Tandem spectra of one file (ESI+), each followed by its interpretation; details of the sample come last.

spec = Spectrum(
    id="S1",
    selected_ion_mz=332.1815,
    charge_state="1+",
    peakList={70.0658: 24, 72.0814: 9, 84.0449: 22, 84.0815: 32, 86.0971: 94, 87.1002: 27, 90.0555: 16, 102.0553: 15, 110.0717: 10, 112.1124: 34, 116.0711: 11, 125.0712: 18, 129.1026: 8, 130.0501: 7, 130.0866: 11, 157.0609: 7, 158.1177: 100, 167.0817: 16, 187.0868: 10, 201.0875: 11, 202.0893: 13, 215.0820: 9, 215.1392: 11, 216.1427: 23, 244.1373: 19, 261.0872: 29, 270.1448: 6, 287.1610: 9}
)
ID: Ion formula probably C14H26N3O6+. tR 4.8 min.
Peak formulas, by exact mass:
  70.0658 C4H8N+
  72.0814 C4H10N+
  84.0449 C4H6NO+
  84.0815 C5H10N+
  86.0971 C5H12N+
  90.0555 C3H8NO2+
  102.0553 C4H8NO2+
  110.0717 C5H8N3+
  112.1124 C7H14N+
  116.0711 C5H10NO2+
  125.0712 C6H9N2O+
  129.1026 C6H13N2O+
  130.0501 C5H8NO3+
  130.0866 C6H12NO2+
  157.0609 C6H9N2O3+ (loss of C8H17NO3)
  158.1177 C8H16NO2+ (loss of C6H10N2O4)
  167.0817 C8H11N2O2+ (loss of C6H15NO4)
  187.0868 C11H11N2O+ (loss of C3H15NO5)
  201.0875 C8H13N2O4+ (loss of C6H13NO2)
  215.0820 C12H11N2O2+ (loss of C2H15NO4)
  215.1392 C10H19N2O3+ (loss of C4H7NO3)
  270.1448 C12H20N3O4+ (loss of C2H6O2)
  287.1610 C13H23N2O5+ (loss of CH3NO)

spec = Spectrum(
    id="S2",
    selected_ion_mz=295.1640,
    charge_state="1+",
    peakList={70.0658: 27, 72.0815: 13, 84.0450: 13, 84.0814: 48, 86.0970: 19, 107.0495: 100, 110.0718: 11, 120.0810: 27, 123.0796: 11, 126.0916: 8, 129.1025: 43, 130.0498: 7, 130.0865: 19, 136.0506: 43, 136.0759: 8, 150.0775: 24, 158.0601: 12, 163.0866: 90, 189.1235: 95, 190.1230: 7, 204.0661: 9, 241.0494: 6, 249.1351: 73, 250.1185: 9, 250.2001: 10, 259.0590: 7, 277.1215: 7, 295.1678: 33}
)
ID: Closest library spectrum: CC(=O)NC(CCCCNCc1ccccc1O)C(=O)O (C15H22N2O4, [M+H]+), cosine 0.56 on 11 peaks; too weak to name it. No confident formula. By mass alone: 163.0866 C9H11N2O+, 150.0775 C6H8N5+, 136.0759 C8H10NO+, 130.0865 C6H12NO2+, 130.0498 C5H8NO3+, 129.1025 C6H13N2O+, 126.0916 C7H12NO+, 120.0810 C8H10N+, 110.0718 C5H8N3+, 107.0495 C7H7O+, 86.0970 C5H12N+, 84.0814 C5H10N+. Often a marker: 120.0810 (phenylalanine immonium), 86.0970 (leucine or isoleucine immonium), 84.0814 (lysine or pipecolate immonium); isomers are possible. tR 4.7 min.

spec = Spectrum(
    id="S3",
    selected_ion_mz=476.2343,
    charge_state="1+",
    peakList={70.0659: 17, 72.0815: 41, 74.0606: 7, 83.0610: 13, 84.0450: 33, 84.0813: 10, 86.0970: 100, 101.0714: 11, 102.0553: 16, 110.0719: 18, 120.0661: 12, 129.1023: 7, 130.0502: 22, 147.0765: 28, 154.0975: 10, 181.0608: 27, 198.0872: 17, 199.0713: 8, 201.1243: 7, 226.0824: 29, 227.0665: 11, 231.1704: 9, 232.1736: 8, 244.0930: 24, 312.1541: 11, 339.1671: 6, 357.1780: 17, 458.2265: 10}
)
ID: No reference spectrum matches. No confident formula. By mass alone: 154.0975 C7H12N3O+, 147.0765 C5H11N2O3+, 130.0502 C5H8NO3+, 129.1023 C6H13N2O+, 120.0661 C4H10NO3+, 110.0719 C5H8N3+, 102.0553 C4H8NO2+, 101.0714 C4H9N2O+, 86.0970 C5H12N+, 84.0813 C5H10N+, 74.0606 C3H8NO+. Often a marker: 110.0719 (histidine immonium), 86.0970 (leucine or isoleucine immonium); isomers are possible. tR 4.8 min.

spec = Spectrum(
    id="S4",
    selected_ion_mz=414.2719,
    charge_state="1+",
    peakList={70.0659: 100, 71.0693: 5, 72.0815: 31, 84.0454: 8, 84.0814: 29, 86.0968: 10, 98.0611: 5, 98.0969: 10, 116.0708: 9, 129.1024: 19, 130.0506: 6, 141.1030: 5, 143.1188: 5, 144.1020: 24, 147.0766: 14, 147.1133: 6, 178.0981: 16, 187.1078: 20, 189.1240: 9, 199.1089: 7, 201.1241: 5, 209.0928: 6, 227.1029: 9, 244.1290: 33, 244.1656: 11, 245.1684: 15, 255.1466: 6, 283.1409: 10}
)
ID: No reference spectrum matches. No confident formula. By mass alone: 147.1133 C6H15N2O2+, 147.0766 C5H11N2O3+, 144.1020 C7H14NO2+, 141.1030 C7H13N2O+, 130.0506 C5H8NO3+, 129.1024 C6H13N2O+, 116.0708 C5H10NO2+, 98.0969 C6H12N+, 86.0968 C5H12N+, 84.0814 C5H10N+. Often a marker: 84.0814 (lysine or pipecolate immonium); isomers are possible. tR 4.3 min.

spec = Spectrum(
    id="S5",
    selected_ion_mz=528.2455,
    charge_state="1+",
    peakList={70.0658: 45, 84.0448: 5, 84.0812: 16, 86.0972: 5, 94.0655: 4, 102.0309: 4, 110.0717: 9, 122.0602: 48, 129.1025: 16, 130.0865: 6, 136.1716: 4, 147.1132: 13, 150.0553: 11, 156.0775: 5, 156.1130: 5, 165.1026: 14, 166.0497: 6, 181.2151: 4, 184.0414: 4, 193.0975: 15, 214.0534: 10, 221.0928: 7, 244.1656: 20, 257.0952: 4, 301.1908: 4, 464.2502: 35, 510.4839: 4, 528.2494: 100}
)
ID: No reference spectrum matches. No confident formula. By mass alone: 166.0497 C8H8NO3+, 165.1026 C9H13N2O+, 156.1130 C7H14N3O+, 156.0775 C6H10N3O2+, 147.1132 C6H15N2O2+, 130.0865 C6H12NO2+, 129.1025 C6H13N2O+, 122.0602 C7H8NO+, 110.0717 C5H8N3+, 94.0655 C6H8N+, 84.0812 C5H10N+, 84.0448 C4H6NO+. Often a marker: 110.0717 (histidine immonium), 84.0812 (lysine or pipecolate immonium); isomers are possible. tR 4.7 min.

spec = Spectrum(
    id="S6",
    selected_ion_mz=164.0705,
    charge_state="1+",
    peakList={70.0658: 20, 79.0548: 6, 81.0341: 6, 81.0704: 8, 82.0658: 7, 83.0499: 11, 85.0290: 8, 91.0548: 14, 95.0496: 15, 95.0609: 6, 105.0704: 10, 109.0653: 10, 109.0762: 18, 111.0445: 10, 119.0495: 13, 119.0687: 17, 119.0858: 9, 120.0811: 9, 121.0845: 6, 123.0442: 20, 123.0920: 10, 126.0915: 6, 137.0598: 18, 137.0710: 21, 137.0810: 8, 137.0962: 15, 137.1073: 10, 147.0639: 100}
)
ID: Ion formula probably C9H10NO2+. Much of the strong signal is not assigned to this ion. tR 4.9 min.

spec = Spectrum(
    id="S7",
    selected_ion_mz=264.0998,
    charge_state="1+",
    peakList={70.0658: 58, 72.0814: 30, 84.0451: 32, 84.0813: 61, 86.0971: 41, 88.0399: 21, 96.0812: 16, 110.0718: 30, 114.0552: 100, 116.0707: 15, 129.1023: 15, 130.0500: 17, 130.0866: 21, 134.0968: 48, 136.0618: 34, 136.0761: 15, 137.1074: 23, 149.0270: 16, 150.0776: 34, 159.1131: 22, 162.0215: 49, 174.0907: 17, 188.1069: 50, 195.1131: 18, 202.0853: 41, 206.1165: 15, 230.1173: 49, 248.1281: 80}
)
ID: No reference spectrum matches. No confident formula. By mass alone: 159.1131 C7H15N2O2+, 150.0776 C6H8N5+, 137.1074 C8H13N2+, 136.0761 C8H10NO+, 136.0618 C5H6N5+, 134.0968 C9H12N+, 130.0866 C6H12NO2+, 130.0500 C5H8NO3+, 129.1023 C6H13N2O+, 116.0707 C5H10NO2+, 114.0552 C5H8NO2+, 110.0718 C5H8N3+, 96.0812 C6H10N+, 88.0399 C3H6NO2+, 84.0813 C5H10N+. Often a marker: 136.0761 (tyrosine immonium), 136.0618 (protonated adenine), 110.0718 (histidine immonium); isomers are possible. tR 4.8 min.

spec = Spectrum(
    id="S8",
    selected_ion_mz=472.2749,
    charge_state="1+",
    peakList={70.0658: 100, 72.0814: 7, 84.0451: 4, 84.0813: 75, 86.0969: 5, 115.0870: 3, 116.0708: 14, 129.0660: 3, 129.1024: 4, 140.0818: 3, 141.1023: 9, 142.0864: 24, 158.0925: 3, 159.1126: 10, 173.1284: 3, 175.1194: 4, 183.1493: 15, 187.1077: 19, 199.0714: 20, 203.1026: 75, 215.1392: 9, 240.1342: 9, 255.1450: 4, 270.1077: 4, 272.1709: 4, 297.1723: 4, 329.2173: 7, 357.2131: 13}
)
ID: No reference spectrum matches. No confident formula. By mass alone: 159.1126 C7H15N2O2+, 142.0864 C7H12NO2+, 141.1023 C7H13N2O+, 116.0708 C5H10NO2+, 84.0813 C5H10N+. Often a marker: 84.0813 (lysine or pipecolate immonium); isomers are possible. tR 4.9 min.

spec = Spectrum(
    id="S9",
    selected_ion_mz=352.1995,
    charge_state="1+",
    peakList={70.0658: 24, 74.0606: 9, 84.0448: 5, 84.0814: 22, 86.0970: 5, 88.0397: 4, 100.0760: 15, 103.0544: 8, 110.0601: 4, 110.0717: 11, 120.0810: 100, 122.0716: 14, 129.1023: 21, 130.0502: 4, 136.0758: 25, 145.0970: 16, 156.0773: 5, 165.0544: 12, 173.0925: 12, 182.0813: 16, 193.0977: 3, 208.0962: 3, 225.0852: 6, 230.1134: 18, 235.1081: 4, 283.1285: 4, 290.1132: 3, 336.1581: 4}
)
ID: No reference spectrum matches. No confident formula. By mass alone: 173.0925 C7H13N2O3+, 156.0773 C6H10N3O2+, 145.0970 C6H13N2O2+, 136.0758 C8H10NO+, 129.1023 C6H13N2O+, 122.0716 C6H8N3+, 120.0810 C8H10N+, 110.0717 C5H8N3+, 103.0544 C8H7+, 100.0760 C5H10NO+, 86.0970 C5H12N+, 84.0814 C5H10N+, 74.0606 C3H8NO+. Often a marker: 136.0758 (tyrosine immonium), 120.0810 (phenylalanine immonium), 84.0814 (lysine or pipecolate immonium); isomers are possible. tR 4.5 min.

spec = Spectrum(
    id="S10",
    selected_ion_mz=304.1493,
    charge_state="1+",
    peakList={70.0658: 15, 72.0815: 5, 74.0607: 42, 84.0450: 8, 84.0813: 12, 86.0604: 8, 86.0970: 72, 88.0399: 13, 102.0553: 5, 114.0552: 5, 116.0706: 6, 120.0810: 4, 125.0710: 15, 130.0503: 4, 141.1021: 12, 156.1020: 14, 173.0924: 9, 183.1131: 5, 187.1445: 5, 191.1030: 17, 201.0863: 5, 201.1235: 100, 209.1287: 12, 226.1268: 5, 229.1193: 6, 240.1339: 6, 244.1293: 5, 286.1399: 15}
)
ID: Likely formula C12H21N3O6 ([M+H]+, ion C12H22N3O6+). tR 4.8 min.
Peak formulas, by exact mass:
  70.0658 C4H8N+
  72.0815 C4H10N+
  74.0607 C3H8NO+
  84.0450 C4H6NO+
  84.0813 C5H10N+
  86.0604 C4H8NO+
  86.0970 C5H12N+
  88.0399 C3H6NO2+
  102.0553 C4H8NO2+
  114.0552 C5H8NO2+ (loss of C7H14N2O4)
  116.0706 C5H10NO2+ (loss of C7H12N2O4)
  120.0810 C8H10N+ (loss of C4H12N2O6)
  125.0710 C6H9N2O+ (loss of C6H13NO5)
  130.0503 C5H8NO3+ (loss of C7H14N2O3)
  141.1021 C7H13N2O+ (loss of C5H9NO5)
  156.1020 C8H14NO2+ (loss of C4H8N2O4)
  173.0924 C7H13N2O3+ (loss of C5H9NO3)
  183.1131 C9H15N2O2+ (loss of C3H7NO4)
  187.1445 C9H19N2O2+ (loss of C3H3NO4)
  191.1030 C7H15N2O4+ (loss of C5H7NO2)
  201.1235 C9H17N2O3+ (loss of C3H5NO3)
  209.1287 C11H17N2O2+ (loss of CH5NO4)
  229.1193 C10H17N2O4+ (loss of C2H5NO2)
  240.1339 C11H18N3O3+ (loss of CH2O2 + H2O)
  244.1293 C10H18N3O4+ (loss of C2H4O2)
  286.1399 C12H20N3O5+ (loss of H2O)

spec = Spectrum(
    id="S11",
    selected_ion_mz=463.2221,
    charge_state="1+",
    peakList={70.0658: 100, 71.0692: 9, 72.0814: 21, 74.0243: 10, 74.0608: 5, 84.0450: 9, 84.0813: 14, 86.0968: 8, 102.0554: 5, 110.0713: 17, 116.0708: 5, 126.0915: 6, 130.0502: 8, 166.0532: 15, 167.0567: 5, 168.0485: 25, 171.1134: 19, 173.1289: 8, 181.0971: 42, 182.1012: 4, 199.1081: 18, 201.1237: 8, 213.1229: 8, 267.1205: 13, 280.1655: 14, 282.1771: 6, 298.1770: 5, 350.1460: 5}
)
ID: Likely formula C19H34N4O7S ([M+H]+, ion C19H35N4O7S+). tR 4.5 min.
Structure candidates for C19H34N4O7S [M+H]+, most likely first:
  CC(C)C(NC(=O)C(CCS(C)=O)NC(=O)C(NC(=O)C1CCCN1)C(C)O)C(=O)O (in silico) 0.13
  none of these 0.87
Peak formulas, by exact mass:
  70.0658 C4H8N+
  72.0814 C4H10N+
  74.0243 C2H4NO2+
  74.0608 C3H8NO+
  84.0450 C4H6NO+
  84.0813 C5H10N+
  86.0968 C5H12N+
  102.0554 C4H8NO2+
  110.0713 C5H8N3+
  116.0708 C5H10NO2+
  126.0915 C7H12NO+
  130.0502 C5H8NO3+
  166.0532 C5H12NO3S+
  168.0485 C8H10NOS+
  171.1134 C8H15N2O2+
  173.1289 C8H17N2O2+
  181.0971 C9H13N2O2+
  199.1081 C9H15N2O3+
  201.1237 C9H17N2O3+
  213.1229 C10H17N2O3+
  280.1655 C14H22N3O3+ (loss of C5H13NO4S)
  298.1770 C14H24N3O4+ (loss of C5H11NO3S)

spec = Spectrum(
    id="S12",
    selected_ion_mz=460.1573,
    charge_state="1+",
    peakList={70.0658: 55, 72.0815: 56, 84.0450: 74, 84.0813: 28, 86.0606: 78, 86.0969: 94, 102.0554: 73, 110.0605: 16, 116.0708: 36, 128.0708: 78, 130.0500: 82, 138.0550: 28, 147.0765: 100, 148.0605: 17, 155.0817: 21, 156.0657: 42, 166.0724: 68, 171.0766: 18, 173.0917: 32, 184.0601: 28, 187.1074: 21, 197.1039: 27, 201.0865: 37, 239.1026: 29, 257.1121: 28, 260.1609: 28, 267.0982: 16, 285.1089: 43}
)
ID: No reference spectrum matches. Ranked ion formulas (unconfirmed): C19H22N7O7+ (78% of fragment height). By mass alone: 171.0766 C7H11N2O3+, 166.0724 C6H8N5O+, 156.0657 C7H10NO3+, 155.0817 C7H11N2O2+, 148.0605 C5H10NO4+, 147.0765 C5H11N2O3+, 138.0550 C7H8NO2+, 130.0500 C5H8NO3+, 128.0708 C6H10NO2+, 116.0708 C5H10NO2+, 110.0605 C6H8NO+, 102.0554 C4H8NO2+, 86.0969 C5H12N+, 86.0606 C4H8NO+, 84.0813 C5H10N+, 84.0450 C4H6NO+. Often a marker: 86.0969 (leucine or isoleucine immonium), 84.0813 (lysine or pipecolate immonium), 84.0450 (glutamate or glutamine fragment); isomers are possible. tR 4.9 min.

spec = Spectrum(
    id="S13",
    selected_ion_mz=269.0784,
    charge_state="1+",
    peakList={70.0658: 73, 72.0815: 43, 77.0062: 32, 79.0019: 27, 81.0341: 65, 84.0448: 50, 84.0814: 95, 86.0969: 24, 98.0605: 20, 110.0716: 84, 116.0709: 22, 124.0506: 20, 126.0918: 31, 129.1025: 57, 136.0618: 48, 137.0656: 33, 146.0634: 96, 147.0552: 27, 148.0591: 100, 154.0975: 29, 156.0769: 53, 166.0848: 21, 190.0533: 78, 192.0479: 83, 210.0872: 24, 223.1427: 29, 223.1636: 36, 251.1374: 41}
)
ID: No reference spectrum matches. No confident formula. By mass alone: 156.0769 C6H10N3O2+, 154.0975 C7H12N3O+, 147.0552 C8H7N2O+, 136.0618 C5H6N5+, 129.1025 C6H13N2O+, 126.0918 C7H12NO+, 124.0506 C5H6N3O+, 116.0709 C5H10NO2+, 110.0716 C5H8N3+, 98.0605 C5H8NO+, 86.0969 C5H12N+, 84.0814 C5H10N+, 84.0448 C4H6NO+, 81.0341 C5H5O+. Often a marker: 136.0618 (protonated adenine), 110.0716 (histidine immonium), 86.0969 (leucine or isoleucine immonium); isomers are possible. tR 4.6 min.

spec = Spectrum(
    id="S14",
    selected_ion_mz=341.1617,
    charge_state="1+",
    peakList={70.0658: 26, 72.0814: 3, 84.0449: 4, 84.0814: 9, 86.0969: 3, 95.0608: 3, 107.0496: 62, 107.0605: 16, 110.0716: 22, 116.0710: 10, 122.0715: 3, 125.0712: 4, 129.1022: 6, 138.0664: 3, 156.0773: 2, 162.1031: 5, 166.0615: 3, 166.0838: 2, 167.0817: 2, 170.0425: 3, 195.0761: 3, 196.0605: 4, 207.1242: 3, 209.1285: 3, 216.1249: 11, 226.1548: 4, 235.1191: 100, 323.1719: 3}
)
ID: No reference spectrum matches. No confident formula. By mass alone: 162.1031 C9H12N3+, 129.1022 C6H13N2O+, 116.0710 C5H10NO2+, 110.0716 C5H8N3+, 107.0605 C6H7N2+, 107.0496 C7H7O+. Often a marker: 110.0716 (histidine immonium); isomers are possible. tR 5.1 min.

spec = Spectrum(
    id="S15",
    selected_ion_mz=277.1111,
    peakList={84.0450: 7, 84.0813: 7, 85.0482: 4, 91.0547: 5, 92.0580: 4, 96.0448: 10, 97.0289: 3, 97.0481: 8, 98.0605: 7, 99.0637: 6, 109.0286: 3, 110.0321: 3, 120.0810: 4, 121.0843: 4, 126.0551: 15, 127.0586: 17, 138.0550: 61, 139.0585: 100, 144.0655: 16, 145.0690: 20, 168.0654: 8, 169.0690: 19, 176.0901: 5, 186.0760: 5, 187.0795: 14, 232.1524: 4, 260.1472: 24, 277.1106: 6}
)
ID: Ion formula C11H18NO7+; adduct and structure open. The selected precursor is its M+1 isotope peak. tR 5.1 min.

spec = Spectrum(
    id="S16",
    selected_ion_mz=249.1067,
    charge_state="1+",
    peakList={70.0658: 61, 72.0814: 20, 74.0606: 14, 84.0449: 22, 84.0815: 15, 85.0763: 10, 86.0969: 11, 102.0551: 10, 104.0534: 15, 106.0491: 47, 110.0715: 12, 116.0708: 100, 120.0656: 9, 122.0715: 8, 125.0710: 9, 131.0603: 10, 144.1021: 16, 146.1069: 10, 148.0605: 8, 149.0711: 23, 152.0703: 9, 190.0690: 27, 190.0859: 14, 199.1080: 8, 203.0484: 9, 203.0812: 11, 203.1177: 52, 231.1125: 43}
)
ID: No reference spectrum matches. No confident formula. By mass alone: 148.0605 C5H10NO4+, 144.1021 C7H14NO2+, 131.0603 C8H7N2+, 125.0710 C6H9N2O+, 122.0715 C6H8N3+, 120.0656 C4H10NO3+, 116.0708 C5H10NO2+, 110.0715 C5H8N3+, 102.0551 C4H8NO2+, 86.0969 C5H12N+, 85.0763 C4H9N2+, 84.0449 C4H6NO+, 74.0606 C3H8NO+. Often a marker: 84.0449 (glutamate or glutamine fragment); isomers are possible. tR 4.6 min.

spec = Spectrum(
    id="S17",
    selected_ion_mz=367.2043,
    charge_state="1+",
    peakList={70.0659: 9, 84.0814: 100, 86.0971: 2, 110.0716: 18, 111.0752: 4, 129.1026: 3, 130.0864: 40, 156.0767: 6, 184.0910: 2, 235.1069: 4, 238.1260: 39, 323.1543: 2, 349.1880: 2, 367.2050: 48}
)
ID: Ion formula probably C19H31N2O3S+. tR 4.3 min.
Peak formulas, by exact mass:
  70.0659 C4H8N+
  84.0814 C5H10N+
  130.0864 C6H12NO2+
  238.1260 C13H20NOS+ (loss of C6H11NO2)
  367.2050 C19H31N2O3S+ (precursor)

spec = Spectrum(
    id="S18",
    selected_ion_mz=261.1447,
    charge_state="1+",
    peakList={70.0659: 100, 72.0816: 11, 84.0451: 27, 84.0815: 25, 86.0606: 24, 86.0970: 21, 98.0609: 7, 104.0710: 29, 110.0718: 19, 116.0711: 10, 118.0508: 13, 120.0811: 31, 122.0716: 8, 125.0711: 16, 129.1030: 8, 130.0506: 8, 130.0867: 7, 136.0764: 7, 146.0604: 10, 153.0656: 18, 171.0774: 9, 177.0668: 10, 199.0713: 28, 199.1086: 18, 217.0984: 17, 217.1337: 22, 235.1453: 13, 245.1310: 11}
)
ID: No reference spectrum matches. No confident formula. By mass alone: 130.0867 C6H12NO2+, 125.0711 C6H9N2O+, 122.0716 C6H8N3+, 116.0711 C5H10NO2+, 110.0718 C5H8N3+, 104.0710 C4H10NO2+, 86.0970 C5H12N+, 86.0606 C4H8NO+. Often a marker: 110.0718 (histidine immonium), 86.0970 (leucine or isoleucine immonium); isomers are possible. tR 4.3 min.

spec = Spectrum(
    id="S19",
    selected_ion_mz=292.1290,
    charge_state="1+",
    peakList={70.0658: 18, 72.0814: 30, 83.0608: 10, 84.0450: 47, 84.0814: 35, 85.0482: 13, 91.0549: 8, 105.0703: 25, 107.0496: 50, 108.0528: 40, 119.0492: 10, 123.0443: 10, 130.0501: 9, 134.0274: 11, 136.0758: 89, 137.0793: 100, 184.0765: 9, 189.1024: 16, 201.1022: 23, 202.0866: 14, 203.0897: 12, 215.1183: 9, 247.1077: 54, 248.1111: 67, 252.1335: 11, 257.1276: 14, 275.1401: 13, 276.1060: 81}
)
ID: Likely formula C14H17N3O4 ([M+H]+, ion C14H18N3O4+). tR 5.1 min.
Structure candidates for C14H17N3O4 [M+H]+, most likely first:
  NC(=O)CCC1NC(=O)C(Cc2ccc(O)cc2)NC1=O (in silico) 0.10
  none of these 0.90
Peak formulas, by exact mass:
  70.0658 C4H8N+
  72.0814 C4H10N+
  83.0608 C4H7N2+
  84.0450 C4H6NO+
  84.0814 C5H10N+
  91.0549 C7H7+
  105.0703 C8H9+ (loss of C6H9N3O4)
  107.0496 C7H7O+ (loss of C7H11N3O3)
  119.0492 C8H7O+ (loss of C6H11N3O3)
  123.0443 C7H7O2+ (loss of C7H11N3O2)
  130.0501 C5H8NO3+ (loss of C9H10N2O)
  136.0758 C8H10NO+ (loss of C6H8N2O3)
  184.0765 C12H10NO+ (loss of C2H8N2O3)
  189.1024 C11H13N2O+ (loss of C3H5NO3)
  201.1022 C12H13N2O+ (loss of C2H5NO3)
  202.0866 C12H12NO2+ (loss of C2H6N2O2)
  215.1183 C13H15N2O+ (loss of CH3NO3)
  247.1077 C13H15N2O3+ (loss of CH3NO)

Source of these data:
Species named by the depositors: Streptomyces
Acquired on: Q Exactive
This injection: medium: SY; extract: methanol; genotype: wild type
Dataset: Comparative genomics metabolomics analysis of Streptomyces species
